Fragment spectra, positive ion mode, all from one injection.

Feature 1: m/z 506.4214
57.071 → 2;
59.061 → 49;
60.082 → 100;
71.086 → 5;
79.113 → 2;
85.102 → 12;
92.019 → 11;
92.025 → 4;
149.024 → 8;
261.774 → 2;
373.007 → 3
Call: Small ions: 85.102 C6H13+, 71.086 C5H11+. Elutes at 17.5 min.

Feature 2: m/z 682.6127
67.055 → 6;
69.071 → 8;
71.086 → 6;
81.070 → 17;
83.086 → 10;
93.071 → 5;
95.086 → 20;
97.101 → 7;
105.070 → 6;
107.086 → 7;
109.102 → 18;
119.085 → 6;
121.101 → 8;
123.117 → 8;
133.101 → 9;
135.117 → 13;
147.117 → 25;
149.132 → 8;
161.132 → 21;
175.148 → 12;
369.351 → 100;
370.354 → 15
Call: Composition C45H80NO3+; not identified further. Class: Steroids and steroid derivatives. Elutes at 17.5 min.
Peaks:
  67.055 = C5H7+
  69.071 = C5H9+
  71.086 = C5H11+
  81.070 = C6H9+
  83.086 = C6H11+
  93.071 = C7H9+
  95.086 = C7H11+
  97.101 = C7H13+
  105.070 = C8H9+
  107.086 = C8H11+
  109.102 = C8H13+
  119.085 = C9H11+
  121.101 = C9H13+
  123.117 = C9H15+
  133.101 = C10H13+
  135.117 = C10H15+
  147.117 = C11H15+
  149.132 = C11H17+
  161.132 = C12H17+
  175.148 = C13H19+

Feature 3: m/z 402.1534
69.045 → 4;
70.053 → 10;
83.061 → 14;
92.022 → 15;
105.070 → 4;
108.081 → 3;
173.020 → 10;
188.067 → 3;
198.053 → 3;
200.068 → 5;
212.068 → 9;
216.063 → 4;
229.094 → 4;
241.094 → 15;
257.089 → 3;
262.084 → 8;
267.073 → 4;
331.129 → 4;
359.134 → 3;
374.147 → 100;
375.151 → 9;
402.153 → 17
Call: Candidate ion formulas, none certain: C15H22ClN9NaO+, score 0.33. Small ions: 83.061 C4H7N2+. Elutes at 17.5 min.

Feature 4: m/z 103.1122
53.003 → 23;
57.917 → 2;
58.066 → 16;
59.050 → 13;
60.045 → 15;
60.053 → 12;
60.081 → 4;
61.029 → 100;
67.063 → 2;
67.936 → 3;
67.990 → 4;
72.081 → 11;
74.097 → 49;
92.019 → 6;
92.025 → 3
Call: Small ions: 72.081 C4H10N+, 59.050 C3H7O+. Elutes at 17.5 min.

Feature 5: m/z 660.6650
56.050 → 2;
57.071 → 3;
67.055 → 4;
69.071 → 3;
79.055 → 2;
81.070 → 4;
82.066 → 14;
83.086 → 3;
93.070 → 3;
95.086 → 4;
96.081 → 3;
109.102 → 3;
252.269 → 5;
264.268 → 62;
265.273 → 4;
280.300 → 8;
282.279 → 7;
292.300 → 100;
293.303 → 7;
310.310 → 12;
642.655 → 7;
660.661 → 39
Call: Composition C44H86NO2+; not identified further. Elutes at 17.5 min.

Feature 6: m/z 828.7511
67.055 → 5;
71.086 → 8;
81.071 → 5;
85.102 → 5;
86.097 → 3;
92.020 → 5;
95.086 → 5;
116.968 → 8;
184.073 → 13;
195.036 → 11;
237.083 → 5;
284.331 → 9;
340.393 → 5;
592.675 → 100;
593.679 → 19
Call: Small ions: 95.086 C7H11+, 71.086 C5H11+. Elutes at 17.5 min.

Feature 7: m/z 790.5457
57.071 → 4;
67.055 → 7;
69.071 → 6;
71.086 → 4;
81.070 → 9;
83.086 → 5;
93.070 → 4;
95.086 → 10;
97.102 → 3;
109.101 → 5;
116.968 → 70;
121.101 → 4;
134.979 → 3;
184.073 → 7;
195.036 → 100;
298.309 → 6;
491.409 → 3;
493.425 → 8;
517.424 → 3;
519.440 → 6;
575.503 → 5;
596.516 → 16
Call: Small ions: 95.086 C7H11+, 81.070 C6H9+, 67.055 C5H7+. Elutes at 17.6 min.

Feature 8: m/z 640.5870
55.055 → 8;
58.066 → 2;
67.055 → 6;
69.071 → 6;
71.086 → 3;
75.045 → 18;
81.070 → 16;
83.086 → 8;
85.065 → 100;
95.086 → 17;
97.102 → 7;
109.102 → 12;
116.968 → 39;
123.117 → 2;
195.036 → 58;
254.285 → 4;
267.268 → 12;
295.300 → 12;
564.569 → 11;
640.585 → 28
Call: Best ion formula, uncertain: C39H78NO5+. Elutes at 17.6 min.
Peaks:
  55.055 = C4H7+
  67.055 = C5H7+
  69.071 = C5H9+
  75.045 = C3H7O2+
  81.070 = C6H9+
  83.086 = C6H11+
  85.065 = C5H9O+
  95.086 = C7H11+
  97.102 = C7H13+
  109.102 = C8H13+
  295.300 = C20H39O+
  640.585 = C39H78NO5+ (precursor)

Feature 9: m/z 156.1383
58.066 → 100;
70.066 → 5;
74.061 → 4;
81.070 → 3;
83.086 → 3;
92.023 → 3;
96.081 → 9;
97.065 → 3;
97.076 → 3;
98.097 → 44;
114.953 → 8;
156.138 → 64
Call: [M+H]+ of C9H17NO; best candidate, uncertain: Triacetonamine, CC1(C)CC(=O)CC(C)(C)N1. Elutes at 17.6 min.
Peaks:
  58.066 = C3H8N+ (loss of C6H10O)
  70.066 = C4H8N+ (loss of C5H10O)
  74.061 = C3H8NO+ (loss of C6H10)
  96.081 = C6H10N+ (loss of C3H8O)
  98.097 = C6H12N+ (loss of C3H6O)
  156.138 = C9H18NO+ (precursor)
Structure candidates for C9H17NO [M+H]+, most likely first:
  Triacetonamine, CC1(C)CC(=O)CC(C)(C)N1: 0.66
  other: 0.34

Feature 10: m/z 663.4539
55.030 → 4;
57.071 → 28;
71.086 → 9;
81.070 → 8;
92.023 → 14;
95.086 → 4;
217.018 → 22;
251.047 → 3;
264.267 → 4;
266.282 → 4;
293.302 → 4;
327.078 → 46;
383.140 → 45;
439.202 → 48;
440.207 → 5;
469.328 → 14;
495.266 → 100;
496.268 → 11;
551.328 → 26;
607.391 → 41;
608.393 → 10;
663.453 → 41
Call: [M+H]+ of C42H63O4P; probably Tris(2,4-di-tert-butylphenyl)phosphate, CC(C)(C)c1ccc(OP(=O)(Oc2ccc(C(C)(C)C)cc2C(C)(C)C)Oc2ccc(C(C)(C)C)cc2C(C)(C)C)c(C(C)(C)C)c1 or a near isomer. Elutes at 17.6 min.

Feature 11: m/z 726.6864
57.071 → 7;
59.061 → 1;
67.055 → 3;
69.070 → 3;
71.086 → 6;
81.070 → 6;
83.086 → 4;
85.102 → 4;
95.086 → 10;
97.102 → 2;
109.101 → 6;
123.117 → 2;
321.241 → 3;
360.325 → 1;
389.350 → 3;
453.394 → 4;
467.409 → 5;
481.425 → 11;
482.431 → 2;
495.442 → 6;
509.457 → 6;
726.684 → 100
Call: Small ions: 123.117 C9H15+, 109.101 C8H13+, 97.102 C7H13+, 95.086 C7H11+, 85.102 C6H13+, 83.086 C6H11+, 81.070 C6H9+, 71.086 C5H11+, 69.070 C5H9+, 67.055 C5H7+. Elutes at 17.6 min.

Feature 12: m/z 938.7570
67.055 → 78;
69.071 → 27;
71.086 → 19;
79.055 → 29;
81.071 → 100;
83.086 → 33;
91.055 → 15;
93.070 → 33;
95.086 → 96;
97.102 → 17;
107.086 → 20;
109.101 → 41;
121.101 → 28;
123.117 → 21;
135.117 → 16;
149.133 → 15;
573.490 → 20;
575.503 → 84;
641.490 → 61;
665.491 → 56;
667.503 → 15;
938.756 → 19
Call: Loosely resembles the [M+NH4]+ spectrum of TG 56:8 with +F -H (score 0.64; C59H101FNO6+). Small ions: 149.133 C11H17+, 135.117 C10H15+, 123.117 C9H15+, 121.101 C9H13+, 109.101 C8H13+, 107.086 C8H11+, 97.102 C7H13+, 95.086 C7H11+, 93.070 C7H9+, 91.055 C7H7+, 83.086 C6H11+, 81.071 C6H9+, 79.055 C6H7+. Often a marker: 91.055 (benzyl or tropylium); isomers are possible. Elutes at 17.6 min.

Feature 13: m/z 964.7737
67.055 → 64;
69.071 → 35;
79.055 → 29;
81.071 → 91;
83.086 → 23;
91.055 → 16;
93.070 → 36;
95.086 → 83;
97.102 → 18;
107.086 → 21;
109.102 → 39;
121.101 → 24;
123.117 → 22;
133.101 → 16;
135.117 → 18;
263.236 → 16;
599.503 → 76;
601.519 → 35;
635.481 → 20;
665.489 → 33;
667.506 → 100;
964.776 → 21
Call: Small ions: 135.117 C10H15+, 133.101 C10H13+, 123.117 C9H15+, 121.101 C9H13+, 109.102 C8H13+, 107.086 C8H11+, 97.102 C7H13+, 95.086 C7H11+, 93.070 C7H9+, 91.055 C7H7+, 83.086 C6H11+, 81.071 C6H9+, 79.055 C6H7+. Often a marker: 91.055 (benzyl or tropylium); isomers are possible. Elutes at 17.6 min.

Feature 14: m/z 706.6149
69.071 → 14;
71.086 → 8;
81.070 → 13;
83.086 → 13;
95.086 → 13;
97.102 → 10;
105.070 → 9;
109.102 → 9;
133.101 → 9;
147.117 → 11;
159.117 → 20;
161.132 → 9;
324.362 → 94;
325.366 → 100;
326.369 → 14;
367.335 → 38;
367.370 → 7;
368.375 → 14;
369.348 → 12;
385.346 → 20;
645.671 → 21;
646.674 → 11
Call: Best ion formula, uncertain: C47H80NO3+. This scan alone may not settle the call. Elutes at 17.6 min.

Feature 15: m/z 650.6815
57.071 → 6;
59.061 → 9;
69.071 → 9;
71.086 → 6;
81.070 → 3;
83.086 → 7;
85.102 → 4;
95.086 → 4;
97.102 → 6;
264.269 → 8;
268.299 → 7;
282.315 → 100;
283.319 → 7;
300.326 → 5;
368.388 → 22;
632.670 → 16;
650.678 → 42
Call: Best ion formula, uncertain: C43H88NO2+. Elutes at 17.6 min.

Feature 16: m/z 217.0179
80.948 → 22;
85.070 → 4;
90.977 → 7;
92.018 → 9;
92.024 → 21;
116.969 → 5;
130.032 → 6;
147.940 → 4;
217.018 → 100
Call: Likely inorganic or metal-containing ion. This scan alone may not settle the call. Elutes at 17.6 min.

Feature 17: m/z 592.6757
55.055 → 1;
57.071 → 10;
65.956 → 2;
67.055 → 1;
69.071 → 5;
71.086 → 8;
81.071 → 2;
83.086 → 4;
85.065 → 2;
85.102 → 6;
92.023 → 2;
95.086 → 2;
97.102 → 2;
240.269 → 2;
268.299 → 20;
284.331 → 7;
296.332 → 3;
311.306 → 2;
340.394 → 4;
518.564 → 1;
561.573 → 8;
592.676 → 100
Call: C41H86N+; most likely C41H85N as [M+H]+. No structure assigned. This scan alone may not settle the call. Elutes at 17.6 min.
Peaks:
  55.055 = C4H7+
  57.071 = C4H9+
  69.071 = C5H9+
  71.086 = C5H11+
  83.086 = C6H11+
  85.102 = C6H13+
  97.102 = C7H13+
  240.269 = C16H34N+
  296.332 = C20H42N+
  340.394 = C23H50N+
  592.676 = C41H86N+ (precursor)
Structure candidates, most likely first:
  N-methyl-N-octadecyldocosan-1-amine, CCCCCCCCCCCCCCCCCCCCCCN(C)CCCCCCCCCCCCCCCCCC as [M+H]+: 0.20
  docosyl-heptadecyl-dimethylazanium, CCCCCCCCCCCCCCCCCCCCCC[N+](C)(C)CCCCCCCCCCCCCCCCC as [M]+: 0.03
  other: 0.77

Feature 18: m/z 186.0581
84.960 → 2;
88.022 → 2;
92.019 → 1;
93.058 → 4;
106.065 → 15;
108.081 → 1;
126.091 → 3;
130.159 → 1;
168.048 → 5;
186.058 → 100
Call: Best ion formula, uncertain: C8H12NO2S+. Elutes at 17.6 min.
Peaks:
  88.022 = C3H6NS+ (loss of C5H6O2)
  93.058 = C6H7N+•
  106.065 = C7H8N+ (loss of CH4O2S)
  126.091 = C7H12NO+ (loss of COS)
  168.048 = C8H10NOS+ (loss of H2O)
  186.058 = C8H12NO2S+ (precursor)

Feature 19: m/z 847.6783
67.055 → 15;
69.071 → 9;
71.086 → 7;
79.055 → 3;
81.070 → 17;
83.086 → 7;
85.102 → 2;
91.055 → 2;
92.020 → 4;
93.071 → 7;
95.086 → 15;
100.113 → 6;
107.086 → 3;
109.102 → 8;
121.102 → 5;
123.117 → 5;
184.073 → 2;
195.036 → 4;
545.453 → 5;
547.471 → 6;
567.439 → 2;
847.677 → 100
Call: Best ion formula, uncertain: C53H92NaO6+. Elutes at 17.7 min.
Peaks:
  67.055 = C5H7+
  69.071 = C5H9+
  71.086 = C5H11+
  79.055 = C6H7+
  81.070 = C6H9+
  83.086 = C6H11+
  85.102 = C6H13+
  91.055 = C7H7+
  93.071 = C7H9+
  95.086 = C7H11+
  107.086 = C8H11+
  109.102 = C8H13+
  121.102 = C9H13+
  123.117 = C9H15+
  184.073 = C9H12O4+•
  547.471 = C33H64NaO4+
  567.439 = C35H60NaO4+
  847.677 = C53H92NaO6+ (precursor)

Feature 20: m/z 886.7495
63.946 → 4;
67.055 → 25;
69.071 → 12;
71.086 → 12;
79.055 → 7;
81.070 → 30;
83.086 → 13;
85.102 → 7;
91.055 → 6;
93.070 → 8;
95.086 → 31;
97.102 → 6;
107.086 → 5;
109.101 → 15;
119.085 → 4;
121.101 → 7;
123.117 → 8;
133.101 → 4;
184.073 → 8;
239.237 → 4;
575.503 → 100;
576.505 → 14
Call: Composition C55H100NO7+; not identified further. Elutes at 17.7 min.
Peaks:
  67.055 = C5H7+
  69.071 = C5H9+
  71.086 = C5H11+
  79.055 = C6H7+
  81.070 = C6H9+
  83.086 = C6H11+
  85.102 = C6H13+
  91.055 = C7H7+
  93.070 = C7H9+
  95.086 = C7H11+
  97.102 = C7H13+
  107.086 = C8H11+
  109.101 = C8H13+
  119.085 = C9H11+
  121.101 = C9H13+
  123.117 = C9H15+
  133.101 = C10H13+
  239.237 = C16H31O+

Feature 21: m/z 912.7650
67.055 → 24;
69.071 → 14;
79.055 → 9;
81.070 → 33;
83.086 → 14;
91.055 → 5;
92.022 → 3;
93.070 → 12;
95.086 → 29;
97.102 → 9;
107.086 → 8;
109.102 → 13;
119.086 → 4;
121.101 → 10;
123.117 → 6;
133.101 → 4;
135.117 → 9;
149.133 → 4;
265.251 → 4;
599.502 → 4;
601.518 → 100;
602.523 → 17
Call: Best ion formula, uncertain: C57H102NO7+. Elutes at 17.7 min.
Peaks:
  67.055 = C5H7+
  69.071 = C5H9+
  79.055 = C6H7+
  81.070 = C6H9+
  83.086 = C6H11+
  91.055 = C7H7+
  93.070 = C7H9+
  95.086 = C7H11+
  97.102 = C7H13+
  107.086 = C8H11+
  109.102 = C8H13+
  121.101 = C9H13+
  123.117 = C9H15+
  135.117 = C10H15+

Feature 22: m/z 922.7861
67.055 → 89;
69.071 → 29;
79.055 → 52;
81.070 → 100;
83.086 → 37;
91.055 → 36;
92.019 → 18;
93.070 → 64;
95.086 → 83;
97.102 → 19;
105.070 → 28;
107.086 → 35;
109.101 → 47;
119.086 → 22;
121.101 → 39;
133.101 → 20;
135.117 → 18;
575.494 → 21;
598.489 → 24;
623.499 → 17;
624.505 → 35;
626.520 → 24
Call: Best ion formula, uncertain: C59H104NO6+. Elutes at 17.7 min.
Peaks:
  67.055 = C5H7+
  69.071 = C5H9+
  79.055 = C6H7+
  81.070 = C6H9+
  83.086 = C6H11+
  91.055 = C7H7+
  93.070 = C7H9+
  95.086 = C7H11+
  97.102 = C7H13+
  105.070 = C8H9+
  107.086 = C8H11+
  109.101 = C8H13+
  119.086 = C9H11+
  121.101 = C9H13+
  133.101 = C10H13+
  135.117 = C10H15+
  575.494 = C36H65NO4+•

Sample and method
Source: Homo sapiens
MS platform: Q-Exactive MS
Study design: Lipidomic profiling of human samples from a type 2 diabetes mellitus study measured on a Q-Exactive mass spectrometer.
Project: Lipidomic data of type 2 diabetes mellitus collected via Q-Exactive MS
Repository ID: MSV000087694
